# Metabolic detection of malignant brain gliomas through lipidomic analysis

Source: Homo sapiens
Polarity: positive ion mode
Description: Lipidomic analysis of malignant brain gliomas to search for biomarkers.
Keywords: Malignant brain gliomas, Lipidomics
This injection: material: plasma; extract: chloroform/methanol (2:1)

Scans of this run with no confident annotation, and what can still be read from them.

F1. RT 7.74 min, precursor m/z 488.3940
328.2562 150; 327.2533 1000 C19H35O4+; 128.1158 30; 127.1121 434 C8H15O+; 109.1017 91 C8H13+; 74.0972 65; 73.0292 16; 67.0550 52 C5H7+; 59.0613 37; 57.0708 546 C4H9+
Interpretation: Ion formula probably C27H54NO6+.

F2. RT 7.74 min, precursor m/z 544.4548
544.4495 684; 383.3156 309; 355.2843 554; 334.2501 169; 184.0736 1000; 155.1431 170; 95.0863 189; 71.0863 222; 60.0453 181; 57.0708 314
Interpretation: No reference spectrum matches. No confident formula. Small ions: 95.0863 C7H11+, 71.0863 C5H11+, 60.0453 C2H6NO+, 57.0708 C4H9+.

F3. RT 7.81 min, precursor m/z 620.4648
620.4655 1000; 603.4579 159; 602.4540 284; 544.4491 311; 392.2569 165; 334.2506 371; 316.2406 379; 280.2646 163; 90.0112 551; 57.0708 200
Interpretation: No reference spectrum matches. Ranked ion formulas (unconfirmed): C33H67NO7P+ (score 0.86, explains 95%); C35H62N3O6+ (score 0.10, explains 95%). The first would be C33H66NO7P as [M+H]+. Under C33H67NO7P+: main product ions: 602.4540 C33H65NO6P+, 544.4491 C31H63NO4P+, 392.2569 C19H39NO5P+, 334.2506 C17H37NO3P+, 280.2646 C18H34NO+, 57.0708 C4H9+.

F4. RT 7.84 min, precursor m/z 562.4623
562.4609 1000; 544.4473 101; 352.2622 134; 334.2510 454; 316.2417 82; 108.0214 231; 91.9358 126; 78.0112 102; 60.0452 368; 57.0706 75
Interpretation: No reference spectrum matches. No confident formula. Small ions: 60.0452 C2H6NO+, 57.0706 C4H9+.

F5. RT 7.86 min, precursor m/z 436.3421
391.2851 17; 279.1609 36; 167.0339 163 C8H7O4+; 150.0275 51; 149.0235 1000 C8H5O3+; 113.1333 13; 91.9371 18; 74.0974 15; 71.0863 174 C5H11+; 57.0707 94 C4H9+
Interpretation: C26H46NO4+; most likely C26H42O4 as [M+NH4]+. No structure assigned. Class: Benzene and substituted derivatives. Estimated probability 0.92.
Ranked candidates for C26H42O4 [M+NH4]+: Dinonyl phthalate, CCCCCCCCCOC(=O)c1ccccc1C(=O)OCCCCCCCCC 0.11; Octyl decyl phthalate, CCCCCCCCCCOC(=O)c1ccccc1C(=O)OCCCCCCCC 0.05; 1-O-heptyl 2-O-undecyl benzene-1,2-dicarboxylate, CCCCCCCCCCCOC(=O)c1ccccc1C(=O)OCCCCCCC 0.04; bis(2-ethylheptyl) benzene-1,2-dicarboxylate, CCCCCC(CC)COC(=O)c1ccccc1C(=O)OCC(CC)CCCCC 0.03; not listed 0.77

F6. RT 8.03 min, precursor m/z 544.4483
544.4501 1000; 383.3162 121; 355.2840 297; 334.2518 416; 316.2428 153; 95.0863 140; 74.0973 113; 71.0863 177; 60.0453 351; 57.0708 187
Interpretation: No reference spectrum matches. Ranked ion formulas (unconfirmed): C31H63NO4P+ (score 0.81, explains 97%); C33H58N3O3+ (score 0.18, explains 93%). The first would be C31H62NO4P as [M+H]+. Under C31H63NO4P+: peaks explained: 334.2518 C17H37NO3P+, 95.0863 C7H11+, 74.0973 C4H12N+, 71.0863 C5H11+, 60.0453 C2H6NO+, 57.0708 C4H9+.

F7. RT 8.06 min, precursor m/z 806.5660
806.5664 378 C44H82NNaO8P+ (precursor); 747.4877 114; 623.5020 103; 184.0736 1000; 146.9819 375 C2H5NaO4P+; 125.0002 107; 95.0861 50 C7H11+; 86.0971 408 C5H12N+; 81.0707 34; 67.0551 35
Interpretation: Ion formula probably C44H82NNaO8P+. Class: Glycerophospholipids. Estimated probability 0.60.

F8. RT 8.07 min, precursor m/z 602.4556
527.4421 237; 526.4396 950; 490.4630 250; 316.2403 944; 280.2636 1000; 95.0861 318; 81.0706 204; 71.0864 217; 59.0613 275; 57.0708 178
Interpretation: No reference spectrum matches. No confident formula. Small ions: 95.0861 C7H11+, 81.0706 C6H9+, 71.0864 C5H11+, 59.0613 C2H7N2+, 57.0708 C4H9+.

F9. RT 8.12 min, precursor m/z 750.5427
750.5449 45 C43H77NO7P+ (precursor); 610.5281 321; 609.5250 1000; 91.0549 35; 88.1128 112 C5H14N+; 85.1019 311 C6H13+; 81.0705 39; 71.0864 479 C5H11+; 57.0708 379 C4H9+; 57.0344 143 C3H5O+
Interpretation: Ion formula C43H77NO7P+; adduct and structure open. Class: Glycerophospholipids. Estimated probability 0.96.

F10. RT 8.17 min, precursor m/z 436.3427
391.2848 17; 279.1591 40 C16H23O4+; 167.0340 164 C8H7O4+; 150.0269 43; 149.0236 1000 C8H5O3+; 113.1329 20; 88.1127 18; 74.0972 18; 71.0864 161 C5H11+; 57.0708 77 C4H9+
Interpretation: C26H46NO4+; most likely C26H42O4 as [M+NH4]+. No structure assigned. Class: Benzene and substituted derivatives. Estimated probability 0.93.
Ranked candidates for C26H42O4 [M+NH4]+: Dinonyl phthalate, CCCCCCCCCOC(=O)c1ccccc1C(=O)OCCCCCCCCC 0.11; Octyl decyl phthalate, CCCCCCCCCCOC(=O)c1ccccc1C(=O)OCCCCCCCC 0.05; 1-O-heptyl 2-O-undecyl benzene-1,2-dicarboxylate, CCCCCCCCCCCOC(=O)c1ccccc1C(=O)OCCCCCCC 0.04; bis(2-ethylheptyl) benzene-1,2-dicarboxylate, CCCCCC(CC)COC(=O)c1ccccc1C(=O)OCC(CC)CCCCC 0.03; not listed 0.77

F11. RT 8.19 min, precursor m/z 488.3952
328.2566 133; 327.2532 1000 C19H35O4+; 128.1155 16; 127.1121 405 C8H15O+; 109.1017 120 C8H13+; 91.9357 19; 74.0972 87; 67.0549 53 C5H7+; 59.0611 13; 57.0708 560 C4H9+
Interpretation: Ion formula probably C27H54NO6+.

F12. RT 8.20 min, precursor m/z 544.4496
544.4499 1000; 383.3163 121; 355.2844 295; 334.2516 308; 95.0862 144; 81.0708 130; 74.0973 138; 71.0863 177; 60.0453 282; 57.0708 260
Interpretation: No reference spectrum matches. Ranked ion formulas (unconfirmed): C31H63NO4P+ (score 0.83, explains 100%). The first would be C31H62NO4P as [M+H]+. Under C31H63NO4P+: fragments: 334.2516 C17H37NO3P+, 95.0862 C7H11+, 81.0708 C6H9+, 74.0973 C4H12N+, 71.0863 C5H11+, 60.0453 C2H6NO+, 57.0708 C4H9+.

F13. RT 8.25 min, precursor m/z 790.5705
790.5724 1000 C44H82NNaO7P+ (precursor); 731.5002 411 C41H73NaO7P+ loss of C3H9N; 607.5067 95; 361.2734 281; 184.0742 173; 146.9819 712 C2H5NaO4P+; 86.0972 463 C5H12N+; 85.1020 191 C6H13+; 71.0863 288 C5H11+; 57.0706 140 C4H9+
Interpretation: A weak lead: PC O-36:4, C44H82NO7P, [M+Na]+. Estimated probability 0.54.

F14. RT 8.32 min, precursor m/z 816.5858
816.5887 659 C46H84NNaO7P+ (precursor); 758.5729 142; 757.5170 288 C43H75NaO7P+ loss of C3H9N; 633.5239 91; 184.0736 1000; 146.9820 457 C2H5NaO4P+; 97.1020 175 C7H13+; 86.0972 498 C5H12N+; 83.0862 182 C6H11+; 69.0707 280 C5H9+
Interpretation: Ion formula probably C46H84NNaO7P+. Class: Glycerophospholipids. Estimated probability 0.57.

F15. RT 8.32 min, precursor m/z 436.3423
391.2848 21; 367.1954 52; 279.1598 45 C16H23O4+; 167.0341 164 C8H7O4+; 150.0268 54; 149.0236 1000 C8H5O3+; 113.1328 23; 74.0971 21; 71.0864 180 C5H11+; 57.0708 68 C4H9+
Interpretation: C26H46NO4+; most likely C26H42O4 as [M+NH4]+. No structure assigned. Class: Benzene and substituted derivatives. Estimated probability 0.92.
Ranked candidates for C26H42O4 [M+NH4]+: Dinonyl phthalate, CCCCCCCCCOC(=O)c1ccccc1C(=O)OCCCCCCCCC 0.11; Octyl decyl phthalate, CCCCCCCCCCOC(=O)c1ccccc1C(=O)OCCCCCCCC 0.05; 1-O-heptyl 2-O-undecyl benzene-1,2-dicarboxylate, CCCCCCCCCCCOC(=O)c1ccccc1C(=O)OCCCCCCC 0.04; bis(2-ethylheptyl) benzene-1,2-dicarboxylate, CCCCCC(CC)COC(=O)c1ccccc1C(=O)OCC(CC)CCCCC 0.03; not listed 0.77

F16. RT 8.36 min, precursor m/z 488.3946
328.2567 124; 327.2533 1000 C19H35O4+; 128.1155 12; 127.1120 362 C8H15O+; 109.1015 91 C8H13+; 74.0973 36; 73.0292 21; 67.0550 74 C5H7+; 59.0612 13; 57.0708 461 C4H9+
Interpretation: Ion formula probably C27H54NO6+.

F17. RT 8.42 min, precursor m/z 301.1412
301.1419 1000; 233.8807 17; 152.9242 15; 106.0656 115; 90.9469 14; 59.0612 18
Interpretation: Ion formula probably C16H22NaO4+. Possibly formed in the source.

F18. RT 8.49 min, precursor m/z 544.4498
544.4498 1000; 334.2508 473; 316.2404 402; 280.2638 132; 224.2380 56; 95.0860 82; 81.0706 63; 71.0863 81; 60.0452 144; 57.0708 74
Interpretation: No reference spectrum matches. Ranked ion formulas (unconfirmed): C31H63NO4P+ (score 0.19, explains 89%). Small ions: 95.0860 C7H11+, 81.0706 C6H9+, 71.0863 C5H11+, 60.0452 C2H6NO+, 57.0708 C4H9+.

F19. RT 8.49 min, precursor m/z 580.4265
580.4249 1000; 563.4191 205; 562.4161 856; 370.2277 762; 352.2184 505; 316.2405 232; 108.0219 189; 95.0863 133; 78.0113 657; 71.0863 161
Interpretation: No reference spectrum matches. No confident formula. Neutral losses: H2O to 562.4161. Small ions: 95.0863 C7H11+, 71.0863 C5H11+.

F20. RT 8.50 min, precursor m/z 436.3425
279.1601 45 C16H23O4+; 167.0342 137 C8H7O4+; 150.0267 46; 149.0235 1000 C8H5O3+; 113.1327 27; 74.0973 10; 71.0863 182 C5H11+; 57.0708 67 C4H9+
Interpretation: C26H46NO4+; most likely C26H42O4 as [M+NH4]+. No structure assigned. Class: Benzene and substituted derivatives. Estimated probability 0.93.
Ranked candidates for C26H42O4 [M+NH4]+: Dinonyl phthalate, CCCCCCCCCOC(=O)c1ccccc1C(=O)OCCCCCCCCC 0.11; Octyl decyl phthalate, CCCCCCCCCCOC(=O)c1ccccc1C(=O)OCCCCCCCC 0.05; 1-O-heptyl 2-O-undecyl benzene-1,2-dicarboxylate, CCCCCCCCCCCOC(=O)c1ccccc1C(=O)OCCCCCCC 0.04; bis(2-ethylheptyl) benzene-1,2-dicarboxylate, CCCCCC(CC)COC(=O)c1ccccc1C(=O)OCC(CC)CCCCC 0.03; not listed 0.77

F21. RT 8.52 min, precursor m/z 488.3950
431.6961 11; 328.2567 169; 327.2532 1000 C19H35O4+; 127.1121 389 C8H15O+; 109.1016 122 C8H13+; 74.0973 81; 73.0292 15; 71.0864 12; 67.0550 64 C5H7+; 57.0708 513 C4H9+
Interpretation: Ion formula probably C27H54NO6+.

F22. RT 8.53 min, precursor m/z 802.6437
745.5901 34; 744.5887 202; 413.2655 30; 219.1751 34; 189.1401 22; 185.0774 40; 184.0737 1000 C5H15NO4P+; 146.9820 79; 125.0001 78 C2H6O4P+; 86.0971 195 C5H12N+
Interpretation: A weak lead: SM 39:3;O3, C44H85N2O7P, [M+NH4]+. Estimated probability 0.61.

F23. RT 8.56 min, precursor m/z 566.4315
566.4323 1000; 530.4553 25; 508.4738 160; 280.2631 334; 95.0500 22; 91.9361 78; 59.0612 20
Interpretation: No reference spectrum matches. No confident formula. Small ions: 95.0500 C6H7O+, 59.0612 C2H7N2+.

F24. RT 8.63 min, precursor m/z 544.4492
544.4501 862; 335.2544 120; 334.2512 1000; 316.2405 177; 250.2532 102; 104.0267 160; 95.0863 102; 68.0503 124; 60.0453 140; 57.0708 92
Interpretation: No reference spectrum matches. Ranked ion formulas (unconfirmed): C31H63NO4P+ (score 0.80, explains 94%). The first would be C31H62NO4P as [M+H]+. Under C31H63NO4P+: fragment formulas: 334.2512 C17H37NO3P+, 250.2532 C17H32N+, 95.0863 C7H11+, 68.0503 C4H6N+, 60.0453 C2H6NO+, 57.0708 C4H9+.

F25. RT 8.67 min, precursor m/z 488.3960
328.2568 155; 327.2533 1000 C19H35O4+; 201.1487 10; 127.1121 360 C8H15O+; 109.1017 90 C8H13+; 67.0549 35; 58.0741 11; 57.0708 469 C4H9+
Interpretation: Ion formula probably C27H54NO6+.

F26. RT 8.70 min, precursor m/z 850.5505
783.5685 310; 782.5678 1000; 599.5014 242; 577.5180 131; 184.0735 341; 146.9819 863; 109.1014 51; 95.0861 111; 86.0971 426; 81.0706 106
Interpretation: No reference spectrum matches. No confident formula. Small ions: 109.1014 C8H13+, 95.0861 C7H11+, 86.0971 C5H12N+, 81.0706 C6H9+.

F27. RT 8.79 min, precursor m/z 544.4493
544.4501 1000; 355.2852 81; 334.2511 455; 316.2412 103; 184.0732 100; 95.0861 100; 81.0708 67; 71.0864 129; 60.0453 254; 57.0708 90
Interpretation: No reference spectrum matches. Ranked ion formulas (unconfirmed): C31H63NO4P+ (score 0.81, explains 96%). The first would be C31H62NO4P as [M+H]+. Under C31H63NO4P+: fragments: 334.2511 C17H37NO3P+, 184.0732 C5H15NO4P+, 95.0861 C7H11+, 81.0708 C6H9+, 71.0864 C5H11+, 60.0453 C2H6NO+, 57.0708 C4H9+.

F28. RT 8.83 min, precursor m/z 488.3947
340.0450 11; 328.2562 139; 327.2532 1000 C19H35O4+; 128.1156 19; 127.1121 454 C8H15O+; 109.1016 101 C8H13+; 67.0550 59 C5H7+; 57.0708 463 C4H9+
Interpretation: Ion formula probably C27H54NO6+.

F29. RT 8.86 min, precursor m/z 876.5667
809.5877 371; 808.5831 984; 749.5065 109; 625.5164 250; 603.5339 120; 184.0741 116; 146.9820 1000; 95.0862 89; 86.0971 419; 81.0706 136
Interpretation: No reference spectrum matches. No confident formula. Small ions: 95.0862 C7H11+, 86.0971 C5H12N+, 81.0706 C6H9+.

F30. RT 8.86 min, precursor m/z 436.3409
279.1590 45 C16H23O4+; 167.0342 184 C8H7O4+; 150.0270 42; 149.0236 1000 C8H5O3+; 113.1329 14; 88.1127 11; 74.0973 12; 71.0863 184 C5H11+; 57.0708 86 C4H9+
Interpretation: C26H46NO4+; most likely C26H42O4 as [M+NH4]+. No structure assigned. Class: Benzene and substituted derivatives. Estimated probability 0.93.
Ranked candidates for C26H42O4 [M+NH4]+: Dinonyl phthalate, CCCCCCCCCOC(=O)c1ccccc1C(=O)OCCCCCCCCC 0.11; Octyl decyl phthalate, CCCCCCCCCCOC(=O)c1ccccc1C(=O)OCCCCCCCC 0.05; 1-O-heptyl 2-O-undecyl benzene-1,2-dicarboxylate, CCCCCCCCCCCOC(=O)c1ccccc1C(=O)OCCCCCCC 0.04; bis(2-ethylheptyl) benzene-1,2-dicarboxylate, CCCCCC(CC)COC(=O)c1ccccc1C(=O)OCC(CC)CCCCC 0.03; not listed 0.77
